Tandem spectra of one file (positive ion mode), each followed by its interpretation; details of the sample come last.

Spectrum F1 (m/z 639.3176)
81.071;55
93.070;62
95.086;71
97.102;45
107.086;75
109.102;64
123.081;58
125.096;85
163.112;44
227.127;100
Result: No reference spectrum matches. Tentative formulas, best first: C36H47O10+, score 0.51. If right, neutral C36H46O10, [M+H]+. Under C36H47O10+: main product ions: 227.127 C12H19O4+, 163.112 C11H15O+, 109.102 C8H13+, 107.086 C8H11+, 97.102 C7H13+, 95.086 C7H11+, 93.070 C7H9+, 81.071 C6H9+. RT 5.0 min.

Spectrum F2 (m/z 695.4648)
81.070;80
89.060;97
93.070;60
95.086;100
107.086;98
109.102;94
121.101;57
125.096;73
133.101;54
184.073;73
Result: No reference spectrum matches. Tentative formulas, best first: C39H68O8P+, score 0.72. If right, neutral C39H67O8P, [M+H]+. Under C39H68O8P+: assigned ions: 133.101 C10H13+, 121.101 C9H13+, 109.102 C8H13+, 107.086 C8H11+, 95.086 C7H11+, 93.070 C7H9+, 81.070 C6H9+. RT 5.7 min.

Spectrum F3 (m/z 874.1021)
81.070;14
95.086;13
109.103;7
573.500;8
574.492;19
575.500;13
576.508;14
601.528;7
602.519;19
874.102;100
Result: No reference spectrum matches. Formula: undetermined. Low-mass fragments fit 95.086 C7H11+, 81.070 C6H9+. RT 7.4 min.

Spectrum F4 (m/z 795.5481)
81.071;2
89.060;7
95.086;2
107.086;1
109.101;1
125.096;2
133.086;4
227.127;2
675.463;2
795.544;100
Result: Ion C39H80NaO14+, likely [M+Na]+ of C39H80O14; structure open. Another ion of the same compound would help confirm this. RT 5.5 min.
Peaks:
- m/z 81.071 C6H9+
- m/z 89.060 C4H9O2+
- m/z 95.086 C7H11+
- m/z 107.086 C8H11+
- m/z 109.101 C8H13+
- m/z 133.086 C6H13O3+
- m/z 675.463 C34H68NaO11+
- m/z 795.544 C39H80NaO14+ (precursor)

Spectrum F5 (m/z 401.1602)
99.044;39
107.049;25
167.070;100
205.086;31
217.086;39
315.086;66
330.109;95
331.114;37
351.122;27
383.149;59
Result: Best ion formula, uncertain: C22H25O7+. RT 3.5 min.
Peaks:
- m/z 99.044 C5H7O2+
- m/z 107.049 C7H7O+
- m/z 167.070 C9H11O3+
- m/z 205.086 C12H13O3+
- m/z 217.086 C13H13O3+
- m/z 315.086 C17H15O6+
- m/z 330.109 C18H18O6+•
- m/z 351.122 C21H19O5+
- m/z 383.149 C22H23O6+

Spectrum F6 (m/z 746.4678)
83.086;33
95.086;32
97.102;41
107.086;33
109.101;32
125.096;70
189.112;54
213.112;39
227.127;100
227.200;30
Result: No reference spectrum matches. Tentative formulas, best first: C38H68NO13+, score 0.53. Under C38H68NO13+: fragments: 227.200 C14H27O2+, 227.127 C12H19O4+, 213.112 C11H17O4+, 189.112 C9H17O4+, 109.101 C8H13+, 107.086 C8H11+, 97.102 C7H13+, 95.086 C7H11+, 83.086 C6H11+. RT 5.1 min.

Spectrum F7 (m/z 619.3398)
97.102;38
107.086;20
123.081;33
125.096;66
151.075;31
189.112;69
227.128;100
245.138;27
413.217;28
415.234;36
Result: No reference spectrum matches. Tentative formulas, best first: C34H52O8P+, score 0.31. Low-mass fragments fit 107.086 C8H11+, 97.102 C7H13+. RT 4.4 min.

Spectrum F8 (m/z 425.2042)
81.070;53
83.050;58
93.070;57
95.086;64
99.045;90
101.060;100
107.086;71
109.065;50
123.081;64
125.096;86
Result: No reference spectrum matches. Formula: undetermined. Low-mass fragments fit 109.065 C7H9O+, 107.086 C8H11+, 101.060 C5H9O2+, 99.045 C5H7O2+, 95.086 C7H11+, 93.070 C7H9+, 83.050 C5H7O+, 81.070 C6H9+. RT 4.1 min.

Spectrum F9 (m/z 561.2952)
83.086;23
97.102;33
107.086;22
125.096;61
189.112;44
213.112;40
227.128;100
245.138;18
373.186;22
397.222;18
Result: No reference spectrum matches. Formula: undetermined. Low-mass fragments fit 107.086 C8H11+, 97.102 C7H13+, 83.086 C6H11+. RT 4.5 min.

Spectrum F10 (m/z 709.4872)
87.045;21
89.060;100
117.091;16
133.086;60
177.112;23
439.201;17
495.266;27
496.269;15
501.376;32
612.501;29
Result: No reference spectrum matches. Formula: undetermined. Low-mass fragments fit 133.086 C6H13O3+, 117.091 C6H13O2+, 89.060 C4H9O2+, 87.045 C4H7O2+. Often a marker: 133.086 (polyethylene glycol unit), 89.060 (polyethylene glycol unit); isomers are possible. RT 6.2 min.

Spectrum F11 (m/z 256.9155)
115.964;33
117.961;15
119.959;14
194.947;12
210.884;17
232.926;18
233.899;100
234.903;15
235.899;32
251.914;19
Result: Reads as inorganic or metal-containing ion. RT 7.8 min.

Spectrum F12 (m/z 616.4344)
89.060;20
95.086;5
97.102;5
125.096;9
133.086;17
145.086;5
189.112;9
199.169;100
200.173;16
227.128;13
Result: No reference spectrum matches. Formula: undetermined. Low-mass fragments fit 133.086 C6H13O3+, 97.102 C7H13+, 89.060 C4H9O2+. Often a marker: 133.086 (polyethylene glycol unit), 89.060 (polyethylene glycol unit); isomers are possible. RT 4.9 min.

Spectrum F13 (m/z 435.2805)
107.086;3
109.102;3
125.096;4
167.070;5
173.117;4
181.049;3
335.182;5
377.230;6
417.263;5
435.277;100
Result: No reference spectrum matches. Formula: undetermined. Low-mass fragments fit 173.117 C9H17O3+, 109.102 C8H13+, 107.086 C8H11+. RT 3.6 min.

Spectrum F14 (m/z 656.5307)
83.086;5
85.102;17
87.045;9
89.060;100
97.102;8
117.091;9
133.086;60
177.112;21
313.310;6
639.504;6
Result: [M+NH4]+ of C34H70O10; a weak lead is CCCCCCCCCCCCCCCCOCCOCCOCCOCCOCCOCCOCCOCCOCCO or something close to it. Likely class: Organooxygen compounds. RT 6.0 min.
Ranked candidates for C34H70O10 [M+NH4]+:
- CCCCCCCCCCCCCCCCOCCOCCOCCOCCOCCOCCOCCOCCOCCO: 0.67
- not listed: 0.33
Peaks:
- m/z 83.086 C6H11+
- m/z 85.102 C6H13+
- m/z 87.045 C4H7O2+
- m/z 97.102 C7H13+
- m/z 117.091 C6H13O2+
- m/z 313.310 C20H41O2+
- m/z 639.504 C34H71O10+

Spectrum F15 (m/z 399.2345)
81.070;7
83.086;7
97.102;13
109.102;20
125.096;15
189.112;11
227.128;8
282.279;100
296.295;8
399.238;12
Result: Best ion formula, uncertain: C17H31N6O5+. The call may need more than this one scan. Much of the strong signal is not assigned to this ion. RT 5.1 min.

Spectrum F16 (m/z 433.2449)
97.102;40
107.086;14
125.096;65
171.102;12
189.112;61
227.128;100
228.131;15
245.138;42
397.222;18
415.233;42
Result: Likely magnesium adduct ion: MgC18H39N3O5S+. RT 4.1 min.

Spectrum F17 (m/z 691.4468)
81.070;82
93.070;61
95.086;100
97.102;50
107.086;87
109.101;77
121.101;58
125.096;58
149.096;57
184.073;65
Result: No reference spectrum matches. Tentative formulas, best first: C32H67O15+, score 0.24. Low-mass fragments fit 149.096 C10H13O+, 121.101 C9H13+, 109.101 C8H13+, 107.086 C8H11+, 97.102 C7H13+, 95.086 C7H11+, 93.070 C7H9+, 81.070 C6H9+. RT 5.7 min.

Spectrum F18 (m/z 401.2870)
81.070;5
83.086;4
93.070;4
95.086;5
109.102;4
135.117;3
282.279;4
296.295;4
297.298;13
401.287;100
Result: Best ion formula, uncertain: C20H42NaO6+. Another ion of the same compound would help confirm this. RT 5.3 min.
Peaks:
- m/z 81.070 C6H9+
- m/z 83.086 C6H11+
- m/z 93.070 C7H9+
- m/z 95.086 C7H11+
- m/z 109.102 C8H13+
- m/z 135.117 C10H15+
- m/z 401.287 C20H42NaO6+ (precursor)

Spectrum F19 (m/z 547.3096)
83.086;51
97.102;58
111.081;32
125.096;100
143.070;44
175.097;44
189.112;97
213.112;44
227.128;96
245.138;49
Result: Best ion formula, uncertain: C27H47O11+. RT 4.5 min.
Peaks:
- m/z 83.086 C6H11+
- m/z 97.102 C7H13+
- m/z 111.081 C7H11O+
- m/z 143.070 C7H11O3+
- m/z 175.097 C8H15O4+
- m/z 189.112 C9H17O4+
- m/z 213.112 C11H17O4+
- m/z 227.128 C12H19O4+
- m/z 245.138 C12H21O5+

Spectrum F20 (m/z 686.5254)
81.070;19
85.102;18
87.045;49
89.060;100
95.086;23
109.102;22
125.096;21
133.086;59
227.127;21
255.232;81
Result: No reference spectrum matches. Formula: undetermined. Low-mass fragments fit 133.086 C6H13O3+, 109.102 C8H13+, 95.086 C7H11+, 89.060 C4H9O2+, 87.045 C4H7O2+, 85.102 C6H13+, 81.070 C6H9+. Often a marker: 133.086 (polyethylene glycol unit), 89.060 (polyethylene glycol unit); isomers are possible. RT 5.6 min.

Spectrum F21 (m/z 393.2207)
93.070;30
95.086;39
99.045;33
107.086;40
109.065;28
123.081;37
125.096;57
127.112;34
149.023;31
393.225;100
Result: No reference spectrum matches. Tentative formulas, best first: C21H33N2O3S+, score 0.65. If right, neutral C21H32N2O3S, [M+H]+. Under C21H33N2O3S+: main product ions: 149.023 C8H5O3+, 127.112 C8H15O+, 109.065 C7H9O+, 107.086 C8H11+, 99.045 C5H7O2+, 95.086 C7H11+, 93.070 C7H9+. RT 3.9 min.

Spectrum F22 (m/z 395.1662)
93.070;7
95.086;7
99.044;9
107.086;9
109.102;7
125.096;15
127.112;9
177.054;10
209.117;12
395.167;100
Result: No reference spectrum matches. Formula: undetermined. Low-mass fragments fit 127.112 C8H15O+, 109.102 C8H13+, 107.086 C8H11+, 99.044 C5H7O2+, 95.086 C7H11+, 93.070 C7H9+. RT 4.4 min.

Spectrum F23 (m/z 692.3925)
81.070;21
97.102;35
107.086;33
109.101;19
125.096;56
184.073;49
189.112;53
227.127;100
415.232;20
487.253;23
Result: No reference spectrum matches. Formula: undetermined. Low-mass fragments fit 109.101 C8H13+, 107.086 C8H11+, 97.102 C7H13+, 81.070 C6H9+. RT 4.7 min.

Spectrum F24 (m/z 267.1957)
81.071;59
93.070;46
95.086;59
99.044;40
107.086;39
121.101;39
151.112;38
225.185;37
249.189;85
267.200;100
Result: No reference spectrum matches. Formula: undetermined. Losses from the precursor: C2H2O to 225.185. Low-mass fragments fit 151.112 C10H15O+, 121.101 C9H13+, 107.086 C8H11+, 99.044 C5H7O2+, 95.086 C7H11+, 93.070 C7H9+, 81.071 C6H9+. RT 4.8 min.

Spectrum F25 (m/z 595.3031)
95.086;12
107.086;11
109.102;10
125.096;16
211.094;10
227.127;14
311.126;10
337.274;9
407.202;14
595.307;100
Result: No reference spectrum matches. Formula: undetermined. Low-mass fragments fit 109.102 C8H13+, 107.086 C8H11+, 95.086 C7H11+. RT 5.0 min.

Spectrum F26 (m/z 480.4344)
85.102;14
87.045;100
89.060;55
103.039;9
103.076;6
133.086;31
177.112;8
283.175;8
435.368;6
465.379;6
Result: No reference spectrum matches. Formula: undetermined. Low-mass fragments fit 133.086 C6H13O3+, 103.076 C5H11O2+, 103.039 C4H7O3+, 89.060 C4H9O2+, 87.045 C4H7O2+, 85.102 C6H13+. Often a marker: 133.086 (polyethylene glycol unit), 89.060 (polyethylene glycol unit); isomers are possible. RT 5.8 min.

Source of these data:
Species: Homo sapiens
Acquired on: Q Exactive
Preparation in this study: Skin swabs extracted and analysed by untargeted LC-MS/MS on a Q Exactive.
Material: skin swab
Data set: MS Person Group 2
